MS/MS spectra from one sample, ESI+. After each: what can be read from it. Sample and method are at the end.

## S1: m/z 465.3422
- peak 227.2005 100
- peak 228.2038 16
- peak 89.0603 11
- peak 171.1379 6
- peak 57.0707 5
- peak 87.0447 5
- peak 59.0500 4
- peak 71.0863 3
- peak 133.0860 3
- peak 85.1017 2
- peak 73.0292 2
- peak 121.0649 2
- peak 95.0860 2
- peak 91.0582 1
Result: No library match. Formula: undetermined. Low-mass fragments fit 89.0603 C4H9O2+, 57.0707 C4H9+. RT = 28.6 min

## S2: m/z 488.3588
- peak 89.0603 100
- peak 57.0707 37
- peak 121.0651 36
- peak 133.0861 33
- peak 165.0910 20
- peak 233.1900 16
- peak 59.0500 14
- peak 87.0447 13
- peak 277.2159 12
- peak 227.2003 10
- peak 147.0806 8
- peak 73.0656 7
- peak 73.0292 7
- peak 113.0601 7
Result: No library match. Formula: undetermined. Low-mass fragments fit 121.0651 C8H9O+, 113.0601 C6H9O2+, 89.0603 C4H9O2+, 87.0447 C4H7O2+, 73.0656 C4H9O+, 73.0292 C3H5O2+, 59.0500 C3H7O+, 57.0707 C4H9+. RT = 28.6 min

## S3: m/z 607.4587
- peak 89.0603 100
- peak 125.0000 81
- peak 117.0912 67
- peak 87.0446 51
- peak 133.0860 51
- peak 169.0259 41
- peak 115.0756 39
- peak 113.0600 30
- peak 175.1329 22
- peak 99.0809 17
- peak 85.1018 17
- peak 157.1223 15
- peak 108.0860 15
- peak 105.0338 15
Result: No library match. Formula: undetermined. Low-mass fragments fit 117.0912 C6H13O2+, 115.0756 C6H11O2+, 113.0600 C6H9O2+, 99.0809 C6H11O+, 89.0603 C4H9O2+, 87.0446 C4H7O2+, 85.1018 C6H13+. RT = 28.6 min

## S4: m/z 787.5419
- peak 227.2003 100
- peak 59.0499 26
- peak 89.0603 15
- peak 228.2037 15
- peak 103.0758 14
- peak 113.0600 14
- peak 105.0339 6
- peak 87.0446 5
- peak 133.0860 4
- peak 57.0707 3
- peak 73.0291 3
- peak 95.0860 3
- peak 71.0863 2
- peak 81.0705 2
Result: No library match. Formula: undetermined. Low-mass fragments fit 113.0600 C6H9O2+, 103.0758 C5H11O2+, 89.0603 C4H9O2+, 59.0499 C3H7O+. RT = 28.7 min

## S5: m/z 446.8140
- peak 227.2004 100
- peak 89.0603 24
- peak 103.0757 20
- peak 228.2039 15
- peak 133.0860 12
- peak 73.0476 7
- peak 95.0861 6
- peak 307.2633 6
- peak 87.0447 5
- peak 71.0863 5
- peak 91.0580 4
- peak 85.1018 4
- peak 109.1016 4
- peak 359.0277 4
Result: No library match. Formula: undetermined. Low-mass fragments fit 103.0757 C5H11O2+, 95.0861 C7H11+, 89.0603 C4H9O2+, 87.0447 C4H7O2+. RT = 28.7 min

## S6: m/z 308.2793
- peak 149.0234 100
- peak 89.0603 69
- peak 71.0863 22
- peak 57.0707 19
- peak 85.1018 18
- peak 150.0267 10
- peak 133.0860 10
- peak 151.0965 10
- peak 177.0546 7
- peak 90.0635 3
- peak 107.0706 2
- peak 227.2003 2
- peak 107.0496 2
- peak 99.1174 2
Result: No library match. Formula: undetermined. Low-mass fragments fit 89.0603 C4H9O2+, 85.1018 C6H13+, 71.0863 C5H11+, 57.0707 C4H9+. RT = 28.7 min

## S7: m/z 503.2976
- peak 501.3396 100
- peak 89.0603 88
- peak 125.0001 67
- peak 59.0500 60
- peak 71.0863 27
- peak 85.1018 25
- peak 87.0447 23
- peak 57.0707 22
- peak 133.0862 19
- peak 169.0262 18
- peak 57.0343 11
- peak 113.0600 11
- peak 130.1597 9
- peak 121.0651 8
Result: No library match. Formula: undetermined. Low-mass fragments fit 113.0600 C6H9O2+, 89.0603 C4H9O2+, 87.0447 C4H7O2+, 85.1018 C6H13+, 71.0863 C5H11+, 59.0500 C3H7O+, 57.0707 C4H9+, 57.0343 C3H5O+. RT = 28.7 min

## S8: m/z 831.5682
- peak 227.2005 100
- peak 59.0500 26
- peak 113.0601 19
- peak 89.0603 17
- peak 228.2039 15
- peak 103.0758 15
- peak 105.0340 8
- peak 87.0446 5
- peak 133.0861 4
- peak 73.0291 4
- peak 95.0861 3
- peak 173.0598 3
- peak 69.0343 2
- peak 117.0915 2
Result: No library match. Formula: undetermined. Low-mass fragments fit 113.0601 C6H9O2+, 103.0758 C5H11O2+, 89.0603 C4H9O2+, 59.0500 C3H7O+. RT = 28.7 min

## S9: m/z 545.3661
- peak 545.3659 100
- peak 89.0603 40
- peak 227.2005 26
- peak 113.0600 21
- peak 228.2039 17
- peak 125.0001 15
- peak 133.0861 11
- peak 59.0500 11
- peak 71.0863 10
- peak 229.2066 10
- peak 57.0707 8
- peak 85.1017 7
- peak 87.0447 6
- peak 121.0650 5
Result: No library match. Formula: undetermined. Low-mass fragments fit 121.0650 C8H9O+, 113.0600 C6H9O2+, 89.0603 C4H9O2+, 87.0447 C4H7O2+, 85.1017 C6H13+, 71.0863 C5H11+, 59.0500 C3H7O+, 57.0707 C4H9+. RT = 28.7 min

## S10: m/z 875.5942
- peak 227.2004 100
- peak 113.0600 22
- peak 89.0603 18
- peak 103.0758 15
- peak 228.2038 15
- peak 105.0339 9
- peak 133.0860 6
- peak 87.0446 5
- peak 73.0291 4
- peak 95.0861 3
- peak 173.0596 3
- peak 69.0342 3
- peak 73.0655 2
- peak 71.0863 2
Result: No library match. Formula: undetermined. Low-mass fragments fit 113.0600 C6H9O2+, 103.0758 C5H11O2+, 89.0603 C4H9O2+. RT = 28.7 min

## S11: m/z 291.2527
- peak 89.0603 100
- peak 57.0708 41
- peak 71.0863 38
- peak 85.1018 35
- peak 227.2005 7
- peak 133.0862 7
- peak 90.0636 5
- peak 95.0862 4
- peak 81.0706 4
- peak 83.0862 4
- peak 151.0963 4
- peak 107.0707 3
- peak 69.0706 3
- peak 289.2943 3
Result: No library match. Formula: undetermined. Low-mass fragments fit 89.0603 C4H9O2+, 85.1018 C6H13+, 71.0863 C5H11+, 57.0708 C4H9+. RT = 28.7 min

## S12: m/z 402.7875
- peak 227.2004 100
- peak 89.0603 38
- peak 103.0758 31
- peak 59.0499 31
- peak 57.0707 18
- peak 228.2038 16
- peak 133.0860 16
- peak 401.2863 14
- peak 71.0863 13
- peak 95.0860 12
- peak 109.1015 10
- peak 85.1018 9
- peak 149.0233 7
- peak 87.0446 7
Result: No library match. Formula: undetermined. Low-mass fragments fit 109.1015 C8H13+, 103.0758 C5H11O2+, 95.0860 C7H11+, 89.0603 C4H9O2+, 85.1018 C6H13+, 71.0863 C5H11+, 59.0499 C3H7O+, 57.0707 C4H9+. RT = 28.7 min

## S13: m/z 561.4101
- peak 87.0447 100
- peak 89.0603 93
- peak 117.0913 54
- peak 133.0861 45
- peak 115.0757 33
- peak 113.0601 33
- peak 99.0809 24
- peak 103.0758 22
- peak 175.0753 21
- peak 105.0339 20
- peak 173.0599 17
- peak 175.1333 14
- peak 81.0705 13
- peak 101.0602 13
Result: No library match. Formula: undetermined. Low-mass fragments fit 117.0913 C6H13O2+, 115.0757 C6H11O2+, 113.0601 C6H9O2+, 103.0758 C5H11O2+, 99.0809 C6H11O+, 89.0603 C4H9O2+, 87.0447 C4H7O2+, 81.0705 C6H9+. RT = 28.7 min

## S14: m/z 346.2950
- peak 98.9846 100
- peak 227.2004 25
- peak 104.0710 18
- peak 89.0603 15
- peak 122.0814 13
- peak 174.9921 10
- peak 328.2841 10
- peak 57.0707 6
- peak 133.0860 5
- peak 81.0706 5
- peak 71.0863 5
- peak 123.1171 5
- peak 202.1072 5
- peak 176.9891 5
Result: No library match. Formula: undetermined. Low-mass fragments fit 122.0814 C4H12NO3+, 104.0710 C4H10NO2+, 89.0603 C4H9O2+, 81.0706 C6H9+, 71.0863 C5H11+, 57.0707 C4H9+. RT = 28.8 min

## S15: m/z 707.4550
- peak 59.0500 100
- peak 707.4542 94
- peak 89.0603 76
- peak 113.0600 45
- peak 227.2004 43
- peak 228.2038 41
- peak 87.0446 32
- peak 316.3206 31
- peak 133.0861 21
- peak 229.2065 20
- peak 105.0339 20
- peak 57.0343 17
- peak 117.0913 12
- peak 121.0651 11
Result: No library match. Formula: undetermined. Low-mass fragments fit 121.0651 C8H9O+, 117.0913 C6H13O2+, 113.0600 C6H9O2+, 89.0603 C4H9O2+, 87.0446 C4H7O2+, 59.0500 C3H7O+, 57.0343 C3H5O+. RT = 28.8 min

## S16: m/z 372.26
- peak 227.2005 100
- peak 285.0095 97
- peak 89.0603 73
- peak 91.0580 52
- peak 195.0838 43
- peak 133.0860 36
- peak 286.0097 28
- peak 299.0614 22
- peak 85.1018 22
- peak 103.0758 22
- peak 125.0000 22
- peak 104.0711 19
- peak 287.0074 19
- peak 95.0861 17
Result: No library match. Formula: undetermined. Low-mass fragments fit 104.0711 C4H10NO2+, 103.0758 C5H11O2+, 95.0861 C7H11+, 89.0603 C4H9O2+, 85.1018 C6H13+. RT = 28.8 min

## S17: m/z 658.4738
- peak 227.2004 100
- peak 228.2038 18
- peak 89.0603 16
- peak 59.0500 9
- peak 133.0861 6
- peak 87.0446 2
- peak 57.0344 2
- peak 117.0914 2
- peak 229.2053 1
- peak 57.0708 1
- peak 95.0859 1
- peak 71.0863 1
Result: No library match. Formula: undetermined. Low-mass fragments fit 89.0603 C4H9O2+, 59.0500 C3H7O+. RT = 28.8 min

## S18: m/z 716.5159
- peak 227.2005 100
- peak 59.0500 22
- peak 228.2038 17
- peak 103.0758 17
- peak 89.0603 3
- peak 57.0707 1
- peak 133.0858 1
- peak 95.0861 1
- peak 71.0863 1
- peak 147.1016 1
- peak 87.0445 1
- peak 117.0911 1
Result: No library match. Formula: undetermined. Low-mass fragments fit 103.0758 C5H11O2+, 59.0500 C3H7O+. RT = 28.8 min

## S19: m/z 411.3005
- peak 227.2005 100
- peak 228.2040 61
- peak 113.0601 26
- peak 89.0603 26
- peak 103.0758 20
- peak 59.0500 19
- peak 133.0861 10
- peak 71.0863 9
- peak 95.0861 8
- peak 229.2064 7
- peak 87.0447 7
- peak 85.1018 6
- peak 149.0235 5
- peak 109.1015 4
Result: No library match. Formula: undetermined. Low-mass fragments fit 113.0601 C6H9O2+, 103.0758 C5H11O2+, 95.0861 C7H11+, 89.0603 C4H9O2+, 87.0447 C4H7O2+, 85.1018 C6H13+, 71.0863 C5H11+, 59.0500 C3H7O+. RT = 28.8 min

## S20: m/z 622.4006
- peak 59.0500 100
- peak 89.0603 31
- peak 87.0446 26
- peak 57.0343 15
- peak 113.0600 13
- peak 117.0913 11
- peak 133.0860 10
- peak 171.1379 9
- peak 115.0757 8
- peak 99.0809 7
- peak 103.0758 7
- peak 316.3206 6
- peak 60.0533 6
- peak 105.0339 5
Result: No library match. Formula: undetermined. Low-mass fragments fit 117.0913 C6H13O2+, 115.0757 C6H11O2+, 113.0600 C6H9O2+, 99.0809 C6H11O+, 89.0603 C4H9O2+, 87.0446 C4H7O2+, 59.0500 C3H7O+, 57.0343 C3H5O+. RT = 28.8 min

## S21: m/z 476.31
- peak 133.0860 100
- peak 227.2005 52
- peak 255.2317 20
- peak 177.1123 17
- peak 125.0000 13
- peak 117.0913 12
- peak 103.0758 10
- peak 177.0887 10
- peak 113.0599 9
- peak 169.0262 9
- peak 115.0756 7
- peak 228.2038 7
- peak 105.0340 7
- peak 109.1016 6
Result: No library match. Formula: undetermined. Low-mass fragments fit 117.0913 C6H13O2+, 115.0756 C6H11O2+, 113.0599 C6H9O2+, 109.1016 C8H13+, 103.0758 C5H11O2+. RT = 28.8 min

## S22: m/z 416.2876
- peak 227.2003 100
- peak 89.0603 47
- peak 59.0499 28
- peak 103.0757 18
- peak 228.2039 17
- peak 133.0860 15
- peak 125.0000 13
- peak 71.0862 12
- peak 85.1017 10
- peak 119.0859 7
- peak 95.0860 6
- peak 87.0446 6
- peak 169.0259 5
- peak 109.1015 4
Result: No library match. Formula: undetermined. Low-mass fragments fit 119.0859 C9H11+, 103.0757 C5H11O2+, 95.0860 C7H11+, 89.0603 C4H9O2+, 87.0446 C4H7O2+, 85.1017 C6H13+, 71.0862 C5H11+, 59.0499 C3H7O+. RT = 28.8 min

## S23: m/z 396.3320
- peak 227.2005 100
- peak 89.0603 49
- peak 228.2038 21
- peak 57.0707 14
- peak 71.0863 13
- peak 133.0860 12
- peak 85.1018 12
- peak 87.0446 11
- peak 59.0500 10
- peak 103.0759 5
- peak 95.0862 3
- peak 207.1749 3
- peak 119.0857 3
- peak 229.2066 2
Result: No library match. Formula: undetermined. Low-mass fragments fit 89.0603 C4H9O2+, 87.0446 C4H7O2+, 85.1018 C6H13+, 71.0863 C5H11+, 59.0500 C3H7O+, 57.0707 C4H9+. RT = 28.8 min

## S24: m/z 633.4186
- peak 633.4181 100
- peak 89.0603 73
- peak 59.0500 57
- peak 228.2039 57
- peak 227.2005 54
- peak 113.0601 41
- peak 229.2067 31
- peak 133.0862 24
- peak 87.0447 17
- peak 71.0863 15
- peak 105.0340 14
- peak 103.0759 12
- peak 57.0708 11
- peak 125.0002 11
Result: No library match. Formula: undetermined. Low-mass fragments fit 113.0601 C6H9O2+, 103.0759 C5H11O2+, 89.0603 C4H9O2+, 87.0447 C4H7O2+, 71.0863 C5H11+, 59.0500 C3H7O+, 57.0708 C4H9+. RT = 28.8 min

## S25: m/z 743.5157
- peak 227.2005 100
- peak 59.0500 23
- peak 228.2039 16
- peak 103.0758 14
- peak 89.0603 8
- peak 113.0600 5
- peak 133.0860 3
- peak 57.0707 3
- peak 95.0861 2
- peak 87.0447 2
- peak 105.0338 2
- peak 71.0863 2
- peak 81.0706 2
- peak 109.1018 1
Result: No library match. Formula: undetermined. Low-mass fragments fit 103.0758 C5H11O2+, 89.0603 C4H9O2+, 59.0500 C3H7O+. RT = 28.8 min

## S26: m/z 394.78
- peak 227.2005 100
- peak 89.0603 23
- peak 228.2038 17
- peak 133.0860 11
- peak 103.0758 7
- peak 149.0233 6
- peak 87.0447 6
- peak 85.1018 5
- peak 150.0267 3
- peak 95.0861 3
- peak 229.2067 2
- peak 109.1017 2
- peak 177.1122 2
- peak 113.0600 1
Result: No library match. Formula: undetermined. Low-mass fragments fit 103.0758 C5H11O2+, 89.0603 C4H9O2+, 87.0447 C4H7O2+. RT = 28.9 min

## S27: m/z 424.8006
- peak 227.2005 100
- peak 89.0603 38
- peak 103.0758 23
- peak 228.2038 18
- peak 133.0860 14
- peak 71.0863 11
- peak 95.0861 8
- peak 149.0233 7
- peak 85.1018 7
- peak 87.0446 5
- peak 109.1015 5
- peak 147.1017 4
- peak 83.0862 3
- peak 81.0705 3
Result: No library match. Formula: undetermined. Low-mass fragments fit 103.0758 C5H11O2+, 95.0861 C7H11+, 89.0603 C4H9O2+, 87.0446 C4H7O2+, 85.1018 C6H13+, 71.0863 C5H11+. RT = 28.9 min

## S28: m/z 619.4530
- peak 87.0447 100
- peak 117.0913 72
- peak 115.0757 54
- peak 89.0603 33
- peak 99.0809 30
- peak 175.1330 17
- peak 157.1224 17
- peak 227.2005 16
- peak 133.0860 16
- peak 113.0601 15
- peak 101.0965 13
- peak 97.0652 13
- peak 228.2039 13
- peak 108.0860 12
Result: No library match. Formula: undetermined. Low-mass fragments fit 117.0913 C6H13O2+, 115.0757 C6H11O2+, 113.0601 C6H9O2+, 101.0965 C6H13O+, 99.0809 C6H11O+, 97.0652 C6H9O+, 89.0603 C4H9O2+, 87.0447 C4H7O2+. RT = 28.9 min

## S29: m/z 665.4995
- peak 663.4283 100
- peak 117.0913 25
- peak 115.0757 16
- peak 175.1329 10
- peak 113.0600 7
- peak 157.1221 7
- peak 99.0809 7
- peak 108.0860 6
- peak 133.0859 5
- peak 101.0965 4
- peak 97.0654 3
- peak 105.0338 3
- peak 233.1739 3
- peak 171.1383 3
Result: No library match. Formula: undetermined. Low-mass fragments fit 117.0913 C6H13O2+, 115.0757 C6H11O2+, 113.0600 C6H9O2+, 99.0809 C6H11O+. RT = 28.9 min

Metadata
Source: Theonella swinhoei
Acquired on: Q Exactive
Preparation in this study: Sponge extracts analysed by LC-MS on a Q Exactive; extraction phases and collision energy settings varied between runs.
Project: Theonella swinhoei (white chemotype)
